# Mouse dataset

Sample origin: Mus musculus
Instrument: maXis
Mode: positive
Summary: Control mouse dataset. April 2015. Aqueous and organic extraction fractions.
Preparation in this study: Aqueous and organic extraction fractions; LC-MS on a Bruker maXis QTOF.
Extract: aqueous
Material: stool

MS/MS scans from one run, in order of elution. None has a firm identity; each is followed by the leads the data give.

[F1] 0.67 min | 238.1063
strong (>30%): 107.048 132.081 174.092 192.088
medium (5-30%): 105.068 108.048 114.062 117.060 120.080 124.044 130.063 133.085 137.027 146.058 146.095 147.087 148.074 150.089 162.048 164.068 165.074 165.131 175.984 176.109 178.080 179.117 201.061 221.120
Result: Likely formula C12H15NO4 ([M+H]+, ion C12H16NO4+).

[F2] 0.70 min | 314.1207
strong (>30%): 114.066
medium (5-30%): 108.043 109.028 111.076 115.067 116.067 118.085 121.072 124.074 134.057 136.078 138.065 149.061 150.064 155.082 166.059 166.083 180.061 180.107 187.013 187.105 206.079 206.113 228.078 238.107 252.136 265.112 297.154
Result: Tentative composition C14H20NO7+. This spectrum alone may not be enough to confirm it.

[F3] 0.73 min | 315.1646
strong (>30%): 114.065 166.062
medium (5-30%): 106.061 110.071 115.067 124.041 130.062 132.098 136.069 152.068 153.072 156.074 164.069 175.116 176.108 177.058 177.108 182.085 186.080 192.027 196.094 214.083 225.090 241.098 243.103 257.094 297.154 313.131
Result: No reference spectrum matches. No confident formula. Mass differences fit H2O to 297.154. Small ions: 114.065 C4H8N3O+.

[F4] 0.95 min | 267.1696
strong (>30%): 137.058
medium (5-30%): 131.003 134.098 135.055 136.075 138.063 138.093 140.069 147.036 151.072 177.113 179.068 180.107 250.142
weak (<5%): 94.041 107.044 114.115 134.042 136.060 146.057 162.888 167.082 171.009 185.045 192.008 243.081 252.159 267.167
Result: Likely formula C14H22N2O3 ([M+H]+, ion C14H23N2O3+). Class: Phenols.
Candidates for C14H22N2O3 [M+H]+, with the chance of each: COc1cc(CCC(=O)NCCCCN)ccc1O (22%); not listed (78%)
Annotated peaks: 250.142 C14H20NO3+ (loss of NH3); 137.058 C8H9O2+; 136.075 C8H10NO+; 135.055 C7H7N2O+; 107.044 C2H7N2O3+

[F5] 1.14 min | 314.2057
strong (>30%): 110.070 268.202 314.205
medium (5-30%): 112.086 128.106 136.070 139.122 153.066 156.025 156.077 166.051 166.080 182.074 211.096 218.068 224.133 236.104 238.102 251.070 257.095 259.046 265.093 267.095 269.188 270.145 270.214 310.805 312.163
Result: Tentative composition C15H28N3O4+.

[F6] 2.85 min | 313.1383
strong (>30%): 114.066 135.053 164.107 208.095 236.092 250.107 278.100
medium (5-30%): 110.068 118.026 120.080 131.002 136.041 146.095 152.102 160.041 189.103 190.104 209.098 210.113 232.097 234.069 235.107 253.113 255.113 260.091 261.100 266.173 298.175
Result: Tentative composition C14H21N2O6+.
Annotated peaks: 278.100 C14H16NO5+ (loss of H2O + NH3); 261.100 C14H15NO4+•; 260.091 C14H14NO4+ (loss of 2 H2O + NH3); 250.107 C13H16NO4+ (loss of CH5NO2); 236.092 C12H14NO4+ (loss of C2H7NO2); 235.107 C12H15N2O3+ (loss of C2H6O3); 232.097 C13H14NO3+ (loss of CH7NO3); 210.113 C11H16NO3+; 208.095 C11H14NO3+; 164.107 C10H14NO+; 146.095 C10H12N+; 120.080 C8H10N+

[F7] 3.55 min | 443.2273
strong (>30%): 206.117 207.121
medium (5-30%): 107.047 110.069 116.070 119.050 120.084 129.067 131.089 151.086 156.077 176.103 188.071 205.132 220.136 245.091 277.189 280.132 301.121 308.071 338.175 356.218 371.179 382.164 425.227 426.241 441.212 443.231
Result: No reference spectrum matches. Formula candidates: C23H31N4O5+ 0.13. Small ions: 116.070 C5H10NO2+.

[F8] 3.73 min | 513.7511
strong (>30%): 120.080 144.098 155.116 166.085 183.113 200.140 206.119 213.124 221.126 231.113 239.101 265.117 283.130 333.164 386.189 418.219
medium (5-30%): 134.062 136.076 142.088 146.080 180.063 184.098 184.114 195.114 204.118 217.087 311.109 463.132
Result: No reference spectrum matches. No confident formula. Small ions: 146.080 C6H12NO3+, 136.076 C8H10NO+, 120.080 C8H10N+.

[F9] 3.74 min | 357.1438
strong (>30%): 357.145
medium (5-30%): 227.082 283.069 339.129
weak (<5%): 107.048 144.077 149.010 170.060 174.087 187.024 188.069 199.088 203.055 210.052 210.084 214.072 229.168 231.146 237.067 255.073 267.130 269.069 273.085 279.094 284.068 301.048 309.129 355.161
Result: Tentative composition C19H21N2O5+.
Annotated peaks: 357.145 precursor; 284.068 C16H12O5+•; 283.069 C15H11N2O4+ (loss of C4H10O); 273.085 C14H13N2O4+ (loss of C5H8O); 255.073 C14H11N2O3+; 227.082 C13H11N2O2+; 214.072 C12H10N2O2+•; 210.052 C10H10O5+•; 203.055 C11H9NO3+•; 188.069 C11H10NO2+; 170.060 C11H8NO+; 107.048 C7H7O+

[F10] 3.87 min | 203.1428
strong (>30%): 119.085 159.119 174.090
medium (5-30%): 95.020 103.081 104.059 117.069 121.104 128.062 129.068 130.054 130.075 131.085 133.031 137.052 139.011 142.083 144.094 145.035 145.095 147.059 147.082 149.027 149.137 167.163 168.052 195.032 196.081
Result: Likely formula C14H18O ([M+H]+, ion C14H19O+).
Candidates for C14H18O [M+H]+, with the chance of each: Jasminaldehyde, CCCCCC(C=O)=Cc1ccccc1 (46%); not listed (54%)
Annotated peaks: 144.094 C11H12+•; 131.085 C10H11+ (loss of C4H8O); 129.068 C10H9+ (loss of C4H10O); 128.062 C10H8+•; 119.085 C9H11+ (loss of C5H8O); 117.069 C9H9+ (loss of C5H10O)

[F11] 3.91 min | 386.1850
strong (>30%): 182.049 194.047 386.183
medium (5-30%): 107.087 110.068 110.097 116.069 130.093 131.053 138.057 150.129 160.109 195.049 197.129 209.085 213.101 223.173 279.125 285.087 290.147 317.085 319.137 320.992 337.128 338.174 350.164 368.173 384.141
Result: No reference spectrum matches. No confident formula. Mass differences fit H2O to 368.173, 2 H2O to 350.164.

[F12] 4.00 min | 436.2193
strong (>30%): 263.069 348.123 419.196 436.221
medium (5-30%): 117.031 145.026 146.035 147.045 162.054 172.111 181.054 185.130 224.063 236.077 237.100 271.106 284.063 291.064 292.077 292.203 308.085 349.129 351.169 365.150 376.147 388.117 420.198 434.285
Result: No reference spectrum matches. Formula candidates: C25H30N3O4+ 0.18. Small ions: 172.111 C12H14N+.

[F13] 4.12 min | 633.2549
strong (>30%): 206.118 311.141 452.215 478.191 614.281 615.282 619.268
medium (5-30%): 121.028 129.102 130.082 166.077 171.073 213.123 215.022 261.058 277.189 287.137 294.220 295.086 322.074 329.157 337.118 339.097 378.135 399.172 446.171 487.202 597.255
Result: Tentative composition C33H37N4O9+. Another ion of the same compound would help confirm this.
Annotated peaks: 452.215 C25H30N3O5+; 337.118 C19H17N2O4+; 311.141 C23H19O+; 294.220 C21H28N+; 287.137 C16H19N2O3+; 277.189 C16H25N2O2+; 261.058 C10H13O8+; 213.123 C10H17N2O3+; 206.118 C12H16NO2+; 166.077 C13H10+•; 129.102 C6H13N2O+; 121.028 C7H5O2+

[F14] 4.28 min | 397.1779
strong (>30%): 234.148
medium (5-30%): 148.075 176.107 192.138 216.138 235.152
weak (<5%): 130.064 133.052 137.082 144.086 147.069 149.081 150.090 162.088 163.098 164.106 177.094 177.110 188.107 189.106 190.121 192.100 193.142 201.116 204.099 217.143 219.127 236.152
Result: Tentative composition C19H29N2O5S+.
Annotated peaks: 234.148 C14H20NO2+; 216.138 C14H18NO+; 192.138 C12H18NO+; 188.107 C12H14NO+; 176.107 C11H14NO+; 148.075 C9H10NO+

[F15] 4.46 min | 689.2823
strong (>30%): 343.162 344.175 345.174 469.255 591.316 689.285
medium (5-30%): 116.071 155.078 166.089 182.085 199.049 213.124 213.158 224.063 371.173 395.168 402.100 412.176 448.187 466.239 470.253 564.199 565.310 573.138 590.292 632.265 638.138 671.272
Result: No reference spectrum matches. Formula candidates: C33H45N4O10S+ 0.09. Mass differences fit H2O to 671.272. Small ions: 116.071 C5H10NO2+.

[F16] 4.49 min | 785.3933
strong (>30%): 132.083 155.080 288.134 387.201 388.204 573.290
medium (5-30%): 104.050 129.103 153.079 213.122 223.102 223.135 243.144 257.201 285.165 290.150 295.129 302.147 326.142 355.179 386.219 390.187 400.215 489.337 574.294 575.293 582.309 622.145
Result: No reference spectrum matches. No confident formula. Mass differences fit C8H13NO5 to 582.309. Small ions: 129.103 C6H13N2O+, 104.050 C7H6N+.

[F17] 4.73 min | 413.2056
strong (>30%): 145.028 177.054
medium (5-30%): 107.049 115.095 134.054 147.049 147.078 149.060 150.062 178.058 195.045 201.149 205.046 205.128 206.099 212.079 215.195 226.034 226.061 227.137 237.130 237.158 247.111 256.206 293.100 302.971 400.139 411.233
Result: Tentative composition C23H29N2O5+.
Annotated peaks: 256.206 C18H26N+; 247.111 C18H15O+; 237.158 C13H21N2O2+; 227.137 C11H19N2O3+; 226.061 C14H10O3+•; 212.079 C9H12N2O4+•; 201.149 C11H21O3+; 177.054 C10H9O3+; 149.060 C9H9O2+; 145.028 C9H5O2+; 107.049 C7H7O+

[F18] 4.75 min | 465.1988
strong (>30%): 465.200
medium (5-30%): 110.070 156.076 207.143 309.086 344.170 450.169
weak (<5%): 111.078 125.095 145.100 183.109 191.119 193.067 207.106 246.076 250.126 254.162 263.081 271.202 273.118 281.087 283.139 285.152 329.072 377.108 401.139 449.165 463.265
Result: Likely formula C24H30N2O6 ([M+Na]+, ion C24H30N2NaO6+). Class: Cinnamic acids and derivatives. Another ion of the same compound would help confirm this.
Annotated peaks: 465.200 precursor; 449.165 C23H26N2NaO6+ (loss of CH4); 377.108 C19H18N2NaO5+ (loss of C5H12O); 329.072 C14H14N2NaO6+; 309.086 C17H13N2O4+; 283.139 C15H20N2NaO2+; 281.087 C14H14N2NaO3+; 273.118 C13H18N2NaO3+; 263.081 C16H11N2O2+; 250.126 C10H20NO6+; 246.076 C13H12NO4+; 183.109 C7H16N2NaO2+; 156.076 C9H11NNa+; 145.100 C11H13+; 125.095 C8H13O+; 111.078 C5H12NaO+

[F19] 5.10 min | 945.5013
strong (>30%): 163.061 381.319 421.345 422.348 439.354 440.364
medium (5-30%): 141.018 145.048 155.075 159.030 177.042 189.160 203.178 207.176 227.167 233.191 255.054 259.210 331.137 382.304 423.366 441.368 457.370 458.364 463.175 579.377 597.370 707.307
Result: Likely formula C47H76O19 ([M+H]+, ion C47H77O19+).
Candidates for C47H76O19 [M+H]+, with the chance of each: Kudzusaponin SA2, CC1(C)CC2C3=CCC4C5(C)CCC(OC6OC(C(=O)O)C(O)C(O)C6OC6OC(CO)C(O)C(O)C6O)C(C)(CO)C5CCC4(C)C3(C)CCC2(C)C(OC2OCC(O)C(O)C2O)C1O (39%); CC1(C)CC2C3=CCC4C5(C)CCC(OC6OC(C(=O)O)C(O)C(O)C6O)C(C)(CO)C5CCC4(C)C3(C)CCC2(C)C(OC2OCC(O)C(OC3OC(CO)C(O)C(O)C3O)C2O)C1O (9%); CC1(C)CC2C3=CCC4C5(C)CCC(OC6OC(C(=O)O)C(O)C(O)C6OC6OC(CO)C(O)C(O)C6O)C(C)(CO)C5CCC4(C)C3(C)CCC2(C)C(O)C1OC1OCC(O)C(O)C1O (5%); not listed (47%)
Annotated peaks: 707.307 C32H51O17+; 440.364 C30H48O2+•; 439.354 C30H47O2+; 421.345 C30H45O+; 331.137 C15H23O8+; 233.191 C16H25O+; 203.178 C15H23+; 163.061 C6H11O5+; 145.048 C6H9O4+; 141.018 C6H5O4+
